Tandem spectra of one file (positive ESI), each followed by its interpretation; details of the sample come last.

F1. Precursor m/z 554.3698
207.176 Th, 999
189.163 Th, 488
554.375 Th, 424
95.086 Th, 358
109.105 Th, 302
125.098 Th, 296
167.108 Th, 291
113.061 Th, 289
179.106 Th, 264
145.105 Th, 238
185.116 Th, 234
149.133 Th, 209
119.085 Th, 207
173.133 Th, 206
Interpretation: Best ion formula, uncertain: C30H52NO8+. Elutes at 296 s.

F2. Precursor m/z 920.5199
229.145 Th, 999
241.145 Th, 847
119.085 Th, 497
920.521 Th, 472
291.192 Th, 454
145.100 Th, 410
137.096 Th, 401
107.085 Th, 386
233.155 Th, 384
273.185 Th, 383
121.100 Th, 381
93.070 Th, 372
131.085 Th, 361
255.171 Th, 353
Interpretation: By mass alone: 145.100 C11H13+, 131.085 C10H11+, 119.085 C9H11+, 107.085 C8H11+, 93.070 C7H9+. Elutes at 297 s.

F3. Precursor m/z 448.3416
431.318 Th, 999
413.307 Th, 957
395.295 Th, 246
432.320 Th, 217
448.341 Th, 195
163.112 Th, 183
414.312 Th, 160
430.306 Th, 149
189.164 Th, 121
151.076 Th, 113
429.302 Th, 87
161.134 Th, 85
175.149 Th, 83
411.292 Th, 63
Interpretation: Ion C27H46NO4+, likely [M+NH4]+ of C27H42O4; structure open. (p = 0.96). Elutes at 299 s.
Fragment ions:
448.341 = C27H46NO4+ (precursor)
430.306 = C27H42O4+•
413.307 = C27H41O3+ (loss of H2O + NH3)
395.295 = C27H39O2+ (loss of 2 H2O + NH3)
189.164 = C14H21+
163.112 = C11H15O+
151.076 = C9H11O2+

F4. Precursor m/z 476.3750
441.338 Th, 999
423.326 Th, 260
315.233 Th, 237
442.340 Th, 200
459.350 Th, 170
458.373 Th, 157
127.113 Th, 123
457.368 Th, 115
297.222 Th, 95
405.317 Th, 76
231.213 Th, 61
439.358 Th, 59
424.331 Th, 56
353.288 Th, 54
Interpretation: Ion C29H50NO4+, likely [M+NH4]+ of C29H46O4; structure open. (p = 0.86). Elutes at 300 s.
Fragment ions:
441.338 = C29H45O3+ (loss of H2O + NH3)
423.326 = C29H43O2+ (loss of 2 H2O + NH3)
405.317 = C29H41O+ (loss of H9NO3)
315.233 = C21H31O2+
127.113 = C8H15O+

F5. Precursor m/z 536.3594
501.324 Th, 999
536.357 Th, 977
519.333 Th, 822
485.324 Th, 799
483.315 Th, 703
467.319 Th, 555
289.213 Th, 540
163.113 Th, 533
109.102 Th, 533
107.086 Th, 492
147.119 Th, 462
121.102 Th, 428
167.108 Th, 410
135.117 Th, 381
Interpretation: Best ion formula, uncertain: C30H50NO7+. Elutes at 300 s.

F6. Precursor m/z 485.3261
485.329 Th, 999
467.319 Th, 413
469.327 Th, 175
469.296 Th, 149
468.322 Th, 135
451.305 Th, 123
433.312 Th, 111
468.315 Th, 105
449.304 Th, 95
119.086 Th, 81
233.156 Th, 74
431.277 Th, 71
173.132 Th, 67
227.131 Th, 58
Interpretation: Best ion formula, uncertain: C30H45O5+. Elutes at 301 s.

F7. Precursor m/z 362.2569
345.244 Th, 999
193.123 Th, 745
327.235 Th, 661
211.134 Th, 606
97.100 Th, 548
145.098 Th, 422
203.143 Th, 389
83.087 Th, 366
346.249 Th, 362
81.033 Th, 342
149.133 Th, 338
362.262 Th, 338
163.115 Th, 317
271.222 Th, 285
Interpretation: By mass alone: 97.100 C7H13+. Elutes at 301 s.

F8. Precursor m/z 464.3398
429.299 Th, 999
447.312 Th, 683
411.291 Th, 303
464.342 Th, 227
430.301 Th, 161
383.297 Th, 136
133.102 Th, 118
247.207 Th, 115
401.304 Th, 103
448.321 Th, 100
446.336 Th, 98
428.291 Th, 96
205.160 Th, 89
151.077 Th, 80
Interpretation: Ion C27H46NO5+, likely [M+NH4]+ of C27H42O5; structure open. (p = 0.87). Elutes at 302 s.
Fragment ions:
464.342 = C27H46NO5+ (precursor)
447.312 = C27H43O5+ (loss of NH3)
429.299 = C27H41O4+ (loss of H2O + NH3)
411.291 = C27H39O3+ (loss of 2 H2O + NH3)
401.304 = C26H41O3+ (loss of CH5NO2)

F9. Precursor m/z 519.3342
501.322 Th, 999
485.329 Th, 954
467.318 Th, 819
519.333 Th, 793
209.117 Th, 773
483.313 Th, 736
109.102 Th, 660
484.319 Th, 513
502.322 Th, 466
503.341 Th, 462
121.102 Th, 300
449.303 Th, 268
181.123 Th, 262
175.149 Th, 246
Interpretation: Best ion formula, uncertain: C30H47O7+. Another ion of the same compound would help confirm this. (p = 0.86). Elutes at 302 s.
Fragment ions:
519.333 = C30H47O7+ (precursor)
501.322 = C30H45O6+ (loss of H2O)
484.319 = C30H44O5+•
483.313 = C30H43O5+ (loss of 2 H2O)
209.117 = C12H17O3+
181.123 = C11H17O2+
109.102 = C8H13+

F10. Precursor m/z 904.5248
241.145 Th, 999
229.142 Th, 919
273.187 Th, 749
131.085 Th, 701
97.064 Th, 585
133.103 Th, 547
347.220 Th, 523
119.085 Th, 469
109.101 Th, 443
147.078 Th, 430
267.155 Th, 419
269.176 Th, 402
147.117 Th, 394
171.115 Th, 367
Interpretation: Best ion formula, uncertain: C49H78NO12S+. A better scan would help confirm this. (p = 0.83). Elutes at 303 s.
Fragment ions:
347.220 = C21H31O4+
273.187 = C15H29O2S+
269.176 = C15H25O4+
241.145 = C13H21O4+
131.085 = C10H11+
119.085 = C9H11+
109.101 = C8H13+

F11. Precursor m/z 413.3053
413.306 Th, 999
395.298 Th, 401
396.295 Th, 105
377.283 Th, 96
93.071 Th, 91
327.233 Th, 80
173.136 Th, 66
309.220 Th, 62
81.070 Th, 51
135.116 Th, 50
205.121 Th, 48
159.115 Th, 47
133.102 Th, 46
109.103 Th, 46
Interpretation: Ion C27H41O3+, likely [M+H]+ of C27H40O3; structure open. Elutes at 303 s.

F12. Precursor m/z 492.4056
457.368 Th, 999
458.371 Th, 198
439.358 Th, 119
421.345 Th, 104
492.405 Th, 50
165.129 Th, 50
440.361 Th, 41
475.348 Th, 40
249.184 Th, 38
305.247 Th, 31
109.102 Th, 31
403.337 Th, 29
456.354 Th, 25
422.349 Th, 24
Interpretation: Ion C30H54NO4+, likely [M+NH4]+ of C30H50O4; structure open. (p = 0.88). Elutes at 304 s.
Ranked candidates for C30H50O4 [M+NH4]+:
eichlerianic acid, C=C(C)C1CCC2(C)C(CCC3C(C4(C)CCC(C(C)(C)O)O4)CCC32C)C1(C)CCC(=O)O, p=0.05
Bryodulcosigenin, CC(CCC(O)C(C)(C)O)C1CCC2(C)C3CC=C4C(CCC(O)C4(C)C)C3(C)C(=O)CC12C, p=0.04
Soyasapogenol A, CC1(C)CC2C3=CCC4C5(C)CCC(O)C(C)(CO)C5CCC4(C)C3(C)CCC2(C)C(O)C1O, p=0.04
something else, p=0.87
Fragment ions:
492.405 = C30H54NO4+ (precursor)
457.368 = C30H49O3+ (loss of H2O + NH3)
439.358 = C30H47O2+ (loss of 2 H2O + NH3)
421.345 = C30H45O+ (loss of H9NO3)

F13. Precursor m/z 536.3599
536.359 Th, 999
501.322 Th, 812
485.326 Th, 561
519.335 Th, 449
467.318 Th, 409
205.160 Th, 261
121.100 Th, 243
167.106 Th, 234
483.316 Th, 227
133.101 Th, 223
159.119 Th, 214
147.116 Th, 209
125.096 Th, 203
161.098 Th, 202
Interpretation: Best ion formula, uncertain: C30H50NO7+. Elutes at 306 s.

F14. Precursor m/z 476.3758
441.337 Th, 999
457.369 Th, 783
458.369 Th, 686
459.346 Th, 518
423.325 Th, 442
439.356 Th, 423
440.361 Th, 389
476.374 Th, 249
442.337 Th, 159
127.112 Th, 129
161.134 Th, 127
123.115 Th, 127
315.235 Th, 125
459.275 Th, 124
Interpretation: Ion C29H50NO4+, likely [M+NH4]+ of C29H46O4; structure open. Elutes at 307 s.

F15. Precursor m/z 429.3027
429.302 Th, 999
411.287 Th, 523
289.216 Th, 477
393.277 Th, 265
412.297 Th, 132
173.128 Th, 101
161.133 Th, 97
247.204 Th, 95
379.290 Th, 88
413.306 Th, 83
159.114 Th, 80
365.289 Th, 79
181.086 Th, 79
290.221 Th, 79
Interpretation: Ion formula C27H41O4+; adduct and structure open. A better scan would help confirm this. (p = 0.97). Elutes at 311 s.
Fragment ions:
429.302 = C27H41O4+ (precursor)
412.297 = C27H40O3+•
411.287 = C27H39O3+ (loss of H2O)
393.277 = C27H37O2+ (loss of 2 H2O)
289.216 = C19H29O2+
181.086 = C10H13O3+

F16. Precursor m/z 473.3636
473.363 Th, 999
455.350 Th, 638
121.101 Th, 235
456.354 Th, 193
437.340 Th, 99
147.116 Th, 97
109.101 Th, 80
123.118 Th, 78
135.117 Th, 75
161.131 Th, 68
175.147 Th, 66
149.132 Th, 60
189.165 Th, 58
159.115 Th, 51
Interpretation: Ion C30H49O4+, likely [M+H]+ of C30H48O4; structure open. (p = 0.84). Elutes at 311 s.
Fragment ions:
473.363 = C30H49O4+ (precursor)
455.350 = C30H47O3+ (loss of H2O)
437.340 = C30H45O2+ (loss of 2 H2O)
189.165 = C14H21+
109.101 = C8H13+

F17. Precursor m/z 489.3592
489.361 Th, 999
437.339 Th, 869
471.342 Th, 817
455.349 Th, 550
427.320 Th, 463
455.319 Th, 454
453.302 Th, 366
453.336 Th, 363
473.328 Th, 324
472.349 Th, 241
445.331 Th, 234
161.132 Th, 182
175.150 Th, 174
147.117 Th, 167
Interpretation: Precursor loses 2 H2O to 453.336. Elutes at 311 s.

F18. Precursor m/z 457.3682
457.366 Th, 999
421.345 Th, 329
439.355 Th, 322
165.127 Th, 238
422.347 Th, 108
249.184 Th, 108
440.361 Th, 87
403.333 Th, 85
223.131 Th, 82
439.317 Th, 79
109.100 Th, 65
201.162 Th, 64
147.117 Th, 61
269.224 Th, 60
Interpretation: Ion C30H49O3+, likely [M+H]+ of C30H48O3; structure open. (p = 0.85). Elutes at 313 s.
Fragment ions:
457.366 = C30H49O3+ (precursor)
439.355 = C30H47O2+ (loss of H2O)
421.345 = C30H45O+ (loss of 2 H2O)
249.184 = C16H25O2+
165.127 = C11H17O+
109.100 = C8H13+

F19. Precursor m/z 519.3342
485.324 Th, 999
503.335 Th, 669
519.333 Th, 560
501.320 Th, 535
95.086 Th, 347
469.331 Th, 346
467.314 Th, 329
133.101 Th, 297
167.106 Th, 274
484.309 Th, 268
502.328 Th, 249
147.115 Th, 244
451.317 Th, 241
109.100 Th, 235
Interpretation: Best ion formula, uncertain: C30H47O7+. A better scan would help confirm this. Elutes at 318 s.

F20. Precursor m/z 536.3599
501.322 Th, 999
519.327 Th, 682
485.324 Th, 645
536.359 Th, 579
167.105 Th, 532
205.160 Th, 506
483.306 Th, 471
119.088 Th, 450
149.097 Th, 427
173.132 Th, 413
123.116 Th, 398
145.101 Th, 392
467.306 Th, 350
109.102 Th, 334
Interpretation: Best ion formula, uncertain: C30H50NO7+. Elutes at 318 s.

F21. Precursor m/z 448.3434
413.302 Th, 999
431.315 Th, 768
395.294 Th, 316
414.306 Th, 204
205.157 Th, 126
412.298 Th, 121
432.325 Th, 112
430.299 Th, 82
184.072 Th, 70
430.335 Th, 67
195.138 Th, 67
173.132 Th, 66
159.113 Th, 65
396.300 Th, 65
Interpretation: Ion C27H46NO4+, likely [M+NH4]+ of C27H42O4; structure open. Elutes at 320 s.

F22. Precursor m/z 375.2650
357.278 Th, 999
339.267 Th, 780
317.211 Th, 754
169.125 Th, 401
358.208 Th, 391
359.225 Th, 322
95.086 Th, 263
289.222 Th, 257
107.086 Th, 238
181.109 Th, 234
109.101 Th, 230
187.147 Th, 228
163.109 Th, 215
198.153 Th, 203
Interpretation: By mass alone: 109.101 C8H13+, 107.086 C8H11+, 95.086 C7H11+. Elutes at 320 s.

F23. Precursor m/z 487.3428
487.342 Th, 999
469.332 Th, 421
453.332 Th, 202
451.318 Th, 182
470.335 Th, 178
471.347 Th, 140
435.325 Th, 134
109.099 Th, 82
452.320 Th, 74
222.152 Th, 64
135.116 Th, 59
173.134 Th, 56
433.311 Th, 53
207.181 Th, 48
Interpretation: Ion formula C30H47O5+; adduct and structure open. A better scan would help confirm this. Elutes at 320 s.

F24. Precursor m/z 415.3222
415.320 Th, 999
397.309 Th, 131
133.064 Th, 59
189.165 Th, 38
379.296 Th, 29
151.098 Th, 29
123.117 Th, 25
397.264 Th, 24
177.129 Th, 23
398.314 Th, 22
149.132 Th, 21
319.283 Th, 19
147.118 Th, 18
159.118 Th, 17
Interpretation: Ion formula C27H43O3+; adduct and structure open. Elutes at 322 s.

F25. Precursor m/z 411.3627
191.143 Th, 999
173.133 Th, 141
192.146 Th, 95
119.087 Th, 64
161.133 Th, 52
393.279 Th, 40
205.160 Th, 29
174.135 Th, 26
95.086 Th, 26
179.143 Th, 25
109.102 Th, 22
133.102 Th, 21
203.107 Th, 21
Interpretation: Ion C29H47O+, likely [M+H]+ of C29H46O; structure open. (p = 0.79). Elutes at 323 s.
Fragment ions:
191.143 = C13H19O+
173.133 = C13H17+

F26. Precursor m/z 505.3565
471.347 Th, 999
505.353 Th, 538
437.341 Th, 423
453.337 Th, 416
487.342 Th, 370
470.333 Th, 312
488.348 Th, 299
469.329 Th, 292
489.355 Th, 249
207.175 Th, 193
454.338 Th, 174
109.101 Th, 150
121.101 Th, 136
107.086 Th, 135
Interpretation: Best ion formula, uncertain: C30H49O6+. Elutes at 325 s.

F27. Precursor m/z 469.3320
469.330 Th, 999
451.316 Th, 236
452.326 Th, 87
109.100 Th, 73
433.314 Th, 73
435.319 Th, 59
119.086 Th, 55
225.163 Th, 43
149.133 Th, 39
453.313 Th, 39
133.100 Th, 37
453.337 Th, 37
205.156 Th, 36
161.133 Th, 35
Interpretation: Ion formula C30H45O4+; adduct and structure open. Elutes at 325 s.

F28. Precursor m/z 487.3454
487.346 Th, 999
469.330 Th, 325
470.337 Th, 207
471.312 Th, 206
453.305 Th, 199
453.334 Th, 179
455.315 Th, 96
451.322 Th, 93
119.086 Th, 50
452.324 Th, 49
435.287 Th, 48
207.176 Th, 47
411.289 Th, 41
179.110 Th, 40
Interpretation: Precursor loses 2 H2O to 451.322. By mass alone: 119.086 C9H11+. Elutes at 327 s.

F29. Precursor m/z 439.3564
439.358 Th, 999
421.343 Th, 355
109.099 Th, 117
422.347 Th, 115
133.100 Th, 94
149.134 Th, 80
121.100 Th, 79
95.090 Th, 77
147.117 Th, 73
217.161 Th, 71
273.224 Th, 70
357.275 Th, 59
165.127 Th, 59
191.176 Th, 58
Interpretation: Ion formula C30H47O2+; adduct and structure open. Elutes at 328 s.

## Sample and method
Source given for the study: eudicotyledons
Instrument: Maxis II q-TOF
Preparation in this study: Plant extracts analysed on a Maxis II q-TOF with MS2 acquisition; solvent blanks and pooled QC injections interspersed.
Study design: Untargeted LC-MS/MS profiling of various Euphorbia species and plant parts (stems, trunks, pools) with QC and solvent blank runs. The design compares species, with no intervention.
Dataset: Various plant parts
